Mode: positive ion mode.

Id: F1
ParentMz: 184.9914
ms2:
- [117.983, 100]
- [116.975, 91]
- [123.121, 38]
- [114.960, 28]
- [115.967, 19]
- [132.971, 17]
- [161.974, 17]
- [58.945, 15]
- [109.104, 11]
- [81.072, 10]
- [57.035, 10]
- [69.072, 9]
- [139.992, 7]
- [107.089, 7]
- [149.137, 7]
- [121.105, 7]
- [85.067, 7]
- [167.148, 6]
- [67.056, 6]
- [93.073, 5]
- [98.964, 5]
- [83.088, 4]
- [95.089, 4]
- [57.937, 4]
Likely inorganic or metal-containing ion. Confidence 0.80. RT = 5.9 min

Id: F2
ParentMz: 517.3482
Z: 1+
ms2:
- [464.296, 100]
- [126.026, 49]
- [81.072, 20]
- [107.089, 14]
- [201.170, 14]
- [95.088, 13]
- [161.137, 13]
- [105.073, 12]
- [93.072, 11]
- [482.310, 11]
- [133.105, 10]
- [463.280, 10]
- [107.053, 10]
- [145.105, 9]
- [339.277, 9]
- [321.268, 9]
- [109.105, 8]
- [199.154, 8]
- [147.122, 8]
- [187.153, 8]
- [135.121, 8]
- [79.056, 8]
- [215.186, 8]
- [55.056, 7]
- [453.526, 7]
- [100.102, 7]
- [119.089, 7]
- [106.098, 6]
Losses from the precursor: H2O + NH3 to 482.310. Fragments with one fitting formula: 106.098 C3H12N3O+. RT = 6.0 min

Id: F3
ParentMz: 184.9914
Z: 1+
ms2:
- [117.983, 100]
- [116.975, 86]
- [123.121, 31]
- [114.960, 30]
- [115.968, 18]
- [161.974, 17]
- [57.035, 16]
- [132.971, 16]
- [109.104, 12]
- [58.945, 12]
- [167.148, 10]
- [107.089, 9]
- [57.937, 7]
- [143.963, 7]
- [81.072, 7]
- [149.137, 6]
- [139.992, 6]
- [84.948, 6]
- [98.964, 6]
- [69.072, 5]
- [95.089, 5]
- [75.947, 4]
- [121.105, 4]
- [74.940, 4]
Likely inorganic or metal-containing ion. Confidence 0.80. RT = 5.9 min

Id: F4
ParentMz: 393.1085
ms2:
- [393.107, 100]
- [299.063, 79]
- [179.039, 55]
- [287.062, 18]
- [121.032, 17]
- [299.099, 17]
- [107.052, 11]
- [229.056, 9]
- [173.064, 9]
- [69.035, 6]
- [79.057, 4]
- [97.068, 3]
Likely siloxane background ion. Confidence 0.95. RT = 5.7 min

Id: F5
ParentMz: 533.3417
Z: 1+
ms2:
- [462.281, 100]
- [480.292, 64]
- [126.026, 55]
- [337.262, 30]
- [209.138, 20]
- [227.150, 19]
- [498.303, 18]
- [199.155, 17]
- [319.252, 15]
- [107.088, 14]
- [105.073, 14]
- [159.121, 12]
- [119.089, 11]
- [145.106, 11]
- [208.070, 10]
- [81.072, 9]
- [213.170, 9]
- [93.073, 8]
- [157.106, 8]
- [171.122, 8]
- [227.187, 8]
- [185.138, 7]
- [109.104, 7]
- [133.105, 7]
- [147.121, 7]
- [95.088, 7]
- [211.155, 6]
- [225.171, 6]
Ion formula probably C29H50NaO7+. This ion alone may not settle the call. Some main peaks are unassigned, so the spectrum may be mixed. RT = 6.1 min

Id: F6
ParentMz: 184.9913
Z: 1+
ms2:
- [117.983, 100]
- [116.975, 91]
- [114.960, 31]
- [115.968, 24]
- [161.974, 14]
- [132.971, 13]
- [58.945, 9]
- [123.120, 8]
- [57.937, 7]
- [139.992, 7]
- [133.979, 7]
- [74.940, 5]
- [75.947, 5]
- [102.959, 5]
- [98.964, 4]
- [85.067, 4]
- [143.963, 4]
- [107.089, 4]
Likely inorganic or metal-containing ion. Confidence 0.80. RT = 5.7 min

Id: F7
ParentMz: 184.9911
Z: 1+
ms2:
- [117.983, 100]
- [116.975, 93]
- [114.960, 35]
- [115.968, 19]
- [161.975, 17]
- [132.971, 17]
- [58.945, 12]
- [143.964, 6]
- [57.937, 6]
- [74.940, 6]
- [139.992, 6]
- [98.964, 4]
Likely inorganic or metal-containing ion. Confidence 0.80. RT = 6.2 min

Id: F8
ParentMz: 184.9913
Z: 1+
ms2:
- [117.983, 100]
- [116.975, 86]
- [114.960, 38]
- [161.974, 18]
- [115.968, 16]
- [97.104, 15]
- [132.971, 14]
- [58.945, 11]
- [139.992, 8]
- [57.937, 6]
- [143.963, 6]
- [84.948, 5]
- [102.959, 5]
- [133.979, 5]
Likely inorganic or metal-containing ion. Confidence 0.80. RT = 6.1 min

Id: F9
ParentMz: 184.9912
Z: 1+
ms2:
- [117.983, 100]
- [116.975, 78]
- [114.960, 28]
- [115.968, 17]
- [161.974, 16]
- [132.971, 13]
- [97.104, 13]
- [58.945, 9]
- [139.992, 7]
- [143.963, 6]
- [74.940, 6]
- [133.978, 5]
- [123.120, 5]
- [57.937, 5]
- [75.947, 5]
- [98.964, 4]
Likely inorganic or metal-containing ion. Confidence 0.80. RT = 6.0 min

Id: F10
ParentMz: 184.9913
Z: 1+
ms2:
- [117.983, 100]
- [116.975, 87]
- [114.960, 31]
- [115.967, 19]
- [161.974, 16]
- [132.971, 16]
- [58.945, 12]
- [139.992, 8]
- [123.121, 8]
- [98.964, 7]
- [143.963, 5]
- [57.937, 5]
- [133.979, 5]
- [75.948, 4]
Likely inorganic or metal-containing ion. Confidence 0.80. RT = 6.0 min

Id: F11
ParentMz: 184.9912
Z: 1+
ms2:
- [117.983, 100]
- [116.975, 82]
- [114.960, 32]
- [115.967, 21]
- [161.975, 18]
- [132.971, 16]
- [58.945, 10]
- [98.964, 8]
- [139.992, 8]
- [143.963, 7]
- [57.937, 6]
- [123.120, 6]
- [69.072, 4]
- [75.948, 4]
Likely inorganic or metal-containing ion. Confidence 0.80. RT = 6.2 min

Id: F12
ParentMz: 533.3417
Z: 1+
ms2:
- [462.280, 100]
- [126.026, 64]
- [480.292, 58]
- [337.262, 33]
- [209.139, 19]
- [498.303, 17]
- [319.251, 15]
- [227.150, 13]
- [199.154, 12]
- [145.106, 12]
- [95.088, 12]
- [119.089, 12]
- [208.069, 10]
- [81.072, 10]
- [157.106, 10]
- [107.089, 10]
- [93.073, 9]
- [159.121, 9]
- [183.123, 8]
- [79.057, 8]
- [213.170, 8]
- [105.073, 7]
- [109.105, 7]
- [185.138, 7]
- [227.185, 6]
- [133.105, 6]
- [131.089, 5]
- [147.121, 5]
Ion formula probably C29H50NaO7+. This ion alone may not settle the call. Some main peaks are unassigned, so the spectrum may be mixed. RT = 6.2 min

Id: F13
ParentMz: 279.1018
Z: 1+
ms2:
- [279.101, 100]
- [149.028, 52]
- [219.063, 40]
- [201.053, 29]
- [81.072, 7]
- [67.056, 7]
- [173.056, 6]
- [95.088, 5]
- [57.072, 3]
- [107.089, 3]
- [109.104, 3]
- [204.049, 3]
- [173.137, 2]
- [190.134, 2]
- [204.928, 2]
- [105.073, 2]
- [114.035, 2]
Ion formula probably C10H19N2O5S+. This spectrum alone may not be enough to confirm it. RT = 5.9 min

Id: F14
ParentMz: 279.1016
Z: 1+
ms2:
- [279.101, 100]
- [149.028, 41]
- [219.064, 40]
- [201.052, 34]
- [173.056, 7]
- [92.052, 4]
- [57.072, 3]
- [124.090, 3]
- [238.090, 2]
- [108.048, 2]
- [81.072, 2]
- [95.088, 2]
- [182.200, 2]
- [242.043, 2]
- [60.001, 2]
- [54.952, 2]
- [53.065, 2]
Ion formula probably C10H19N2O5S+. This spectrum alone may not be enough to confirm it. RT = 6.0 min

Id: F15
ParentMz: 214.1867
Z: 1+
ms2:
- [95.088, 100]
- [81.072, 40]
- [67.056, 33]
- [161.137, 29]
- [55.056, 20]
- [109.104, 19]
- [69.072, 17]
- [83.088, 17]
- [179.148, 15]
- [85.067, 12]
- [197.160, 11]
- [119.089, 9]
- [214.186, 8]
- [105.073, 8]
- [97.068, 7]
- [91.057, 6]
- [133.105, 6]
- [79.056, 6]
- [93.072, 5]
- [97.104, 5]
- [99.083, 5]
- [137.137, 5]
Losses from the precursor: NH3 to 197.160, H2O + NH3 to 179.148. RT = 5.7 min

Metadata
Organism: Mus musculus
MS platform: Q Exactive
Title: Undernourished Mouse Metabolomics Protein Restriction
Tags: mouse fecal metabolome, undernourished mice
